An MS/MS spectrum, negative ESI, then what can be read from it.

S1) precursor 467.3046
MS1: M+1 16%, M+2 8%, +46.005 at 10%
strong (>30%): 79.957 96.960 [HO4S-] 467.304 [C23H47O7S- precursor]
medium (5-30%): 61.988 146.966 297.153
weak (<5%): 51.923 116.929 119.050 325.185
Result: Tentative composition C23H47O7S-. Another ion of the same compound would help confirm this. Retention 0.6 min. CE 77.

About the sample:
Organism or sample type: Mus musculus
Mass spectrometer: Thermo orbitrap exploris 240
Study design: Differentiated mouse brown adipocytes, control (empty vector) and MBC knockout, were traced with 13C-labelled branched-chain amino acids (Leu, Ile, Val) to follow carbon flux. Cells were collected at 2, 6 and 24 h after switching to the tracer medium, with unlabeled control cells.
Material: differentiated brown adipocytes
Genotype: MBC knockout
Time: 6 h
Treatment: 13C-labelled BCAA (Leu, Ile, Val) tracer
Run details: Cell
Title: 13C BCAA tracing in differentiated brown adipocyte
